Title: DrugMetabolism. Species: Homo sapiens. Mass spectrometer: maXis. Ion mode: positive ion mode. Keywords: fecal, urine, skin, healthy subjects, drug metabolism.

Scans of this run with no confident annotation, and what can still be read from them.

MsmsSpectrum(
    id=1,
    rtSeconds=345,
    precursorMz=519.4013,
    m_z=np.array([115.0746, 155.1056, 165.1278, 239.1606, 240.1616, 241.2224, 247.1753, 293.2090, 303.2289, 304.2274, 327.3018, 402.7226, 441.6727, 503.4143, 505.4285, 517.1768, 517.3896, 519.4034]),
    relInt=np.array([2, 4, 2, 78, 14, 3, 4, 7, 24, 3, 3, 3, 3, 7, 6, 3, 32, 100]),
    ion=["", "C9H15O2+", "", "C14H23O3+", "", "", "", "C18H29O3+", "C20H31O2+", "", "", "", "", "", "", "", "", "C32H55O5+ (precursor)"]
)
Best ion formula, uncertain: C32H55O5+. A better scan would help confirm this.

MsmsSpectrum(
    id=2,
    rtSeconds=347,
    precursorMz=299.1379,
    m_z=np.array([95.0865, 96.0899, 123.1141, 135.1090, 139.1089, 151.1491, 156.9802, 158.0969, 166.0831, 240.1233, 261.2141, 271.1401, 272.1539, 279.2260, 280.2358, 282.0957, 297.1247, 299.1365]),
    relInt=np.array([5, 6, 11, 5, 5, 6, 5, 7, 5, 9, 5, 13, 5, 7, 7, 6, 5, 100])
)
Best ion formula, uncertain: C17H19N2O3+. A better scan would help confirm this.

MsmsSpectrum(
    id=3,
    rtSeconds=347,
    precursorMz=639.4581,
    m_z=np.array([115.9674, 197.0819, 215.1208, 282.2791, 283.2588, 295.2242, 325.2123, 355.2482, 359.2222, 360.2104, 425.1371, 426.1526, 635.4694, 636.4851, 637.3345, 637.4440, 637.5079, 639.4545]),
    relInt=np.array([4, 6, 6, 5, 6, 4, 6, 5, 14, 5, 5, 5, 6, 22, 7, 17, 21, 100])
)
Best ion formula, uncertain: C38H64NaO6+. A better scan would help confirm this.

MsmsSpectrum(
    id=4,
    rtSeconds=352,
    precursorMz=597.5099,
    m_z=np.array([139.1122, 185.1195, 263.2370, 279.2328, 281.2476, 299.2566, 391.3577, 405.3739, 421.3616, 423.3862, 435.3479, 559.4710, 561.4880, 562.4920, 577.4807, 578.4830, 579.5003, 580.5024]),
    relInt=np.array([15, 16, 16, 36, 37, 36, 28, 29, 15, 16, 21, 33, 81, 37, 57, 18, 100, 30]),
    ion=["C9H15O+", "", "C18H31O+", "C18H31O2+", "C18H33O2+", "C18H35O3+", "C26H47O2+", "C27H49O2+ (C9H20O4 lost)", "C27H49O3+ (C9H20O3 lost)", "", "", "", "C36H65O4+ (2 H2O lost)", "", "", "", "C36H67O5+ (H2O lost)", ""]
)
Best ion formula, uncertain: C36H69O6+.

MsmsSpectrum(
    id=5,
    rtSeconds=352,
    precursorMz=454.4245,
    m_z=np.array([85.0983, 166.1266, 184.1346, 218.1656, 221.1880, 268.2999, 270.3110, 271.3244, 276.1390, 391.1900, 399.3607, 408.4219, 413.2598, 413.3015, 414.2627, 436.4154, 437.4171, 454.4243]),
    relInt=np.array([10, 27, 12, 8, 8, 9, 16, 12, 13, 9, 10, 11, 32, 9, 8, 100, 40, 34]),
    ion=["", "", "", "", "C15H25O+", "C18H38N+ (C10H18O3 lost)", "", "", "", "", "", "C27H54NO+ (CH2O2 lost)", "", "", "", "C28H54NO2+ (H2O lost)", "", "C28H56NO3+ (precursor)"]
)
Best ion formula, uncertain: C28H56NO3+.

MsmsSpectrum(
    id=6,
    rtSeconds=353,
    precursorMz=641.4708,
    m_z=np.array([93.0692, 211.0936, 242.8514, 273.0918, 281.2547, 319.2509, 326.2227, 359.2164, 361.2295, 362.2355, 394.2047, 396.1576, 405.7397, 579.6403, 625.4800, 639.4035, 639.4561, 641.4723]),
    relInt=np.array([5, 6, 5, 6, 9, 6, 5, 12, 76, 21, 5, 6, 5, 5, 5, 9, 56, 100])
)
Best ion formula, uncertain: C40H65O6+. A better scan would help confirm this.

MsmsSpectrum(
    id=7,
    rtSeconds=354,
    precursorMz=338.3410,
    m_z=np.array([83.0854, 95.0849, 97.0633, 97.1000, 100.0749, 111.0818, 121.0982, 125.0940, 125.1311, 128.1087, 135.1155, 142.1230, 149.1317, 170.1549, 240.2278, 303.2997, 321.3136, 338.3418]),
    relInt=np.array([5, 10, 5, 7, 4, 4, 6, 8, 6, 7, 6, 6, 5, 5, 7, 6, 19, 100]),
    ion=["C6H11+", "C7H11+", "C6H9O+", "C7H13+", "C5H10NO+", "", "", "C8H13O+", "C9H17+", "", "C10H15+", "C8H16NO+ (C14H28 lost)", "C11H17+ (C11H27NO lost)", "C10H20NO+ (C12H24 lost)", "", "", "C22H41O+ (NH3 lost)", "C22H44NO+ (precursor)"]
)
A weak lead: FA 22:1 amide, C22H43NO, [M+H]+.

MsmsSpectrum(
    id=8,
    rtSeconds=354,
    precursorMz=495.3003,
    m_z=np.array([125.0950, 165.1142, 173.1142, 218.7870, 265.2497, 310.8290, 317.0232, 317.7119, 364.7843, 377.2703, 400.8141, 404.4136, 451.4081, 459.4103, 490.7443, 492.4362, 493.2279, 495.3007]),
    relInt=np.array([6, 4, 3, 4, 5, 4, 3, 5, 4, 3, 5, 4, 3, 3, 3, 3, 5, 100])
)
Ion formula C29H45NaO3P+; adduct and structure open. This ion alone may not settle the call.

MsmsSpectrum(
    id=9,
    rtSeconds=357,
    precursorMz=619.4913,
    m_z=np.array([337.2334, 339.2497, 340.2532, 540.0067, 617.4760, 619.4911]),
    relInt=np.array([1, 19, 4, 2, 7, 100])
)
Candidate ion formulas, none certain: C36H68NaO6+ (score 0.09, explains 89%). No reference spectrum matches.

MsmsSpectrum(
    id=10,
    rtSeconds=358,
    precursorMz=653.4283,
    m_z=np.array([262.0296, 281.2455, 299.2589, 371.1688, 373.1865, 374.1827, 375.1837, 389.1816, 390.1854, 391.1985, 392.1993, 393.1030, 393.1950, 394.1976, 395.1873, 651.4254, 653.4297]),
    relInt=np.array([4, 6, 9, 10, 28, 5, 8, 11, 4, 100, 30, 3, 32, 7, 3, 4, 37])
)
Candidate ion formulas, none certain: C35H62N2O7P+ (score 0.27, explains 89%); C37H57N4O6+ (score 0.09, explains 91%). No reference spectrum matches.

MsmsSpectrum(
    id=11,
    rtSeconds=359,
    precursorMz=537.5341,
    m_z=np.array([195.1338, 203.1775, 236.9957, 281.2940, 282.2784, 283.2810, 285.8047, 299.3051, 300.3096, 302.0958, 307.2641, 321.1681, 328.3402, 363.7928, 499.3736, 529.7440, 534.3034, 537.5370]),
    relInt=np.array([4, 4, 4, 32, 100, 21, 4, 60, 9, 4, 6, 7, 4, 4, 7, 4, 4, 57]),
    ion=["", "", "", "C18H37N2+", "C18H36NO+", "", "", "C18H39N2O+", "", "", "", "", "", "", "", "", "", "C34H69N2O2+ (precursor)"]
)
Tentatively N-[2-(hexadecanoylamino)ethyl]hexadecanamide, CCCCCCCCCCCCCCCC(=O)NCCNC(=O)CCCCCCCCCCCCCCC or a related isomer (C34H68N2O2, [M+H]+). Likely class: Fatty Acyls.
Ranked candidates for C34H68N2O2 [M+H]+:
  N-[2-(hexadecanoylamino)ethyl]hexadecanamide, CCCCCCCCCCCCCCCC(=O)NCCNC(=O)CCCCCCCCCCCCCCC (64%)
  not listed (36%)

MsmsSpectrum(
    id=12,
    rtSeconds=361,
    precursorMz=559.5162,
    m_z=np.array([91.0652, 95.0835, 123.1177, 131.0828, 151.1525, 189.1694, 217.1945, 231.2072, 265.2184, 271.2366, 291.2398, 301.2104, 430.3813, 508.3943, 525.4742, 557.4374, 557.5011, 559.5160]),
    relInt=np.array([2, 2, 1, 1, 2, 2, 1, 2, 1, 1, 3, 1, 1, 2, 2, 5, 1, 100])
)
Ion formula C34H68N2NaO2+; adduct and structure open. This ion alone may not settle the call.

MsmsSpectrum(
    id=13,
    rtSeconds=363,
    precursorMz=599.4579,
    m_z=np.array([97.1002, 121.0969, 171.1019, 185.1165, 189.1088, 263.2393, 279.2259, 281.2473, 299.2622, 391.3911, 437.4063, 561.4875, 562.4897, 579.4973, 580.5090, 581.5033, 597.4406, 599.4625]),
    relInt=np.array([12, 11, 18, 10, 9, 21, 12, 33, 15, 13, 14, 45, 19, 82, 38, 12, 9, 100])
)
Best ion formula, uncertain: C36H64NaO5+. This ion alone may not settle the call.

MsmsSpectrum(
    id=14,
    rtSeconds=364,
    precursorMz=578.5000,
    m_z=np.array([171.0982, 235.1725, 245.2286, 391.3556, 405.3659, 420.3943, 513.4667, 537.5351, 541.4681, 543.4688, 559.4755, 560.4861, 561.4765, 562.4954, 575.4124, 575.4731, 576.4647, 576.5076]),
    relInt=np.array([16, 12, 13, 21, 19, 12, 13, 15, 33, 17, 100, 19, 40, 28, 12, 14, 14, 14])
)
Best ion formula, uncertain: C32H68NO7+. This ion alone may not settle the call.

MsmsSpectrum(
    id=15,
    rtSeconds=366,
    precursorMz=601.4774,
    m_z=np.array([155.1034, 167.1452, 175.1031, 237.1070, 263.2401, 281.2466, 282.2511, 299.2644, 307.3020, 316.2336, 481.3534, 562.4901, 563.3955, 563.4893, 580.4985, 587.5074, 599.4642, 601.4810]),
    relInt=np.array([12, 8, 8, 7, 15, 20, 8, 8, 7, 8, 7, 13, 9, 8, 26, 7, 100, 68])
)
Best ion formula, uncertain: C36H66NaO5+. This ion alone may not settle the call.

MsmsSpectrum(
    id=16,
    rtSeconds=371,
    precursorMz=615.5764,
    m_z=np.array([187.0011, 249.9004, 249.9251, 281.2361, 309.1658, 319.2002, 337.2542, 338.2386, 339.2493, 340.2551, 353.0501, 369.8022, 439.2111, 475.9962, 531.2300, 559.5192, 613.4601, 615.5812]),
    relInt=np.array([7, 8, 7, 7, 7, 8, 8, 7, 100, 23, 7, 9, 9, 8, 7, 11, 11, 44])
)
Best ion formula, uncertain: C38H76N2NaO2+. This ion alone may not settle the call. Much of the strong signal is not assigned to this ion.

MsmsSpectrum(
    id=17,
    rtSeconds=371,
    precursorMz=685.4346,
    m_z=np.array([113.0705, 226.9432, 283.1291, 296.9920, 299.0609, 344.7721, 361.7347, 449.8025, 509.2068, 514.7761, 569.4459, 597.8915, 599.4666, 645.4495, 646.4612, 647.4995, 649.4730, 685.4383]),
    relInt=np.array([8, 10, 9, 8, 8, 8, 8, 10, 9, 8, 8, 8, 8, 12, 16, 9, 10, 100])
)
Ion formula C42H63NaO4P+; adduct and structure open. This ion alone may not settle the call.

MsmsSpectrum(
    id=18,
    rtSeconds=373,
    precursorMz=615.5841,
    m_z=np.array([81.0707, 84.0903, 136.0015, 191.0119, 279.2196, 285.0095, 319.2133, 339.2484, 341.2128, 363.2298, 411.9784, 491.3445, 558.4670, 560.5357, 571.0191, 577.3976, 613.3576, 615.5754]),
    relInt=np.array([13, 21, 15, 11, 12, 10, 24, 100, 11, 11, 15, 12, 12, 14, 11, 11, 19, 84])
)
Best ion formula, uncertain: C38H76N2NaO2+. This ion alone may not settle the call. Much of the strong signal is not assigned to this ion.

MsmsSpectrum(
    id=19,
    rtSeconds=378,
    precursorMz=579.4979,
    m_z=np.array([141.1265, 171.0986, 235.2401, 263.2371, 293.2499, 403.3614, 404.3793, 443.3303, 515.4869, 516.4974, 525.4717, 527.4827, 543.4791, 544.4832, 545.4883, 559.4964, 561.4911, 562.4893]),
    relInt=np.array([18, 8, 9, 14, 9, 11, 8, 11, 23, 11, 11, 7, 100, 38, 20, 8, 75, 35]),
    ion=["C9H17O+", "", "C17H31+", "C18H31O+", "", "", "", "", "", "", "", "", "C36H63O3+ (2 H2O lost)", "", "", "", "C36H65O4+ (H2O lost)", ""]
)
Best ion formula, uncertain: C36H67O5+.

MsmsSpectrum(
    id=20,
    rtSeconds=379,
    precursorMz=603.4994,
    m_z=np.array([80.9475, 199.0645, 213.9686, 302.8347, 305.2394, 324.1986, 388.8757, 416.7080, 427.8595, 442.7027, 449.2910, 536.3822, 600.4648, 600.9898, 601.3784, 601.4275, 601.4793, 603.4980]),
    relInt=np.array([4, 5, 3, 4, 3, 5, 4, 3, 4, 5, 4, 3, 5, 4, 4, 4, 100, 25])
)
Best ion formula, uncertain: C38H67O5+. A better scan would help confirm this.

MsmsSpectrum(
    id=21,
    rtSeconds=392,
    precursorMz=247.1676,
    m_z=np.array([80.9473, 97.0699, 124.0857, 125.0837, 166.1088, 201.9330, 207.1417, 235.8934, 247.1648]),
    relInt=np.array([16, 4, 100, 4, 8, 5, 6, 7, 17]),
    ion=["", "", "C6H10N3+ (C6H9N3 lost)", "", "C7H12N5+ (C5H7N lost)", "", "", "", "C12H19N6+ (precursor)"]
)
Best ion formula, uncertain: C12H19N6+. A better scan would help confirm this.

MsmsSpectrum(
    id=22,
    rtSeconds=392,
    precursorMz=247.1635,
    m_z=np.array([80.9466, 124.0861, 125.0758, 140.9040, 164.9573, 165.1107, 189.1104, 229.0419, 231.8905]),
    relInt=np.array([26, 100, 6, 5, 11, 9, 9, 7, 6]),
    ion=["", "C6H10N3+ (C6H9N3 lost)", "", "", "", "", "", "", ""]
)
Best ion formula, uncertain: C12H19N6+. A better scan would help confirm this.

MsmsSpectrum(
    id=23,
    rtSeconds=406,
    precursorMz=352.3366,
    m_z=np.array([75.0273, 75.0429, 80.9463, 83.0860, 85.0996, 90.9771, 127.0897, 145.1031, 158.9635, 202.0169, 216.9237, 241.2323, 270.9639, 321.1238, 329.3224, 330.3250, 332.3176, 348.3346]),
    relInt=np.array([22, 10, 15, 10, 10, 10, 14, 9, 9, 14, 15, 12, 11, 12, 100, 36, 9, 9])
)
Low-mass fragments fit 85.0996 C6H13+, 83.0860 C6H11+, 75.0429 C3H7O2+. Formula: undetermined. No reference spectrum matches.

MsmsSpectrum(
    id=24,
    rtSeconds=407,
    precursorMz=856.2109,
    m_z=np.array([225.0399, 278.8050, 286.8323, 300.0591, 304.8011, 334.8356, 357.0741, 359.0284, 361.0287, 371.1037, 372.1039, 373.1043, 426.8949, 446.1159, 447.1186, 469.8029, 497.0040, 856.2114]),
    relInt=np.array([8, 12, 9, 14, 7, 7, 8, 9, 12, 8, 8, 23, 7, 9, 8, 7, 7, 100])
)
Best ion formula, uncertain: C42H40NaO18+. The selected precursor is its M+1 isotope peak.

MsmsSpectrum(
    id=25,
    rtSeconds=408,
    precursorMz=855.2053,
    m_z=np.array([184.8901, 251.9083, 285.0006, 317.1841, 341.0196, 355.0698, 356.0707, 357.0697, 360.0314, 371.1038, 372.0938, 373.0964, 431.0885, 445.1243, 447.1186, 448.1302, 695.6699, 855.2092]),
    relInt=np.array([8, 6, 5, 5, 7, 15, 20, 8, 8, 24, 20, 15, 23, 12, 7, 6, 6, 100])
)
Likely siloxane background ion. A better scan would help confirm this.
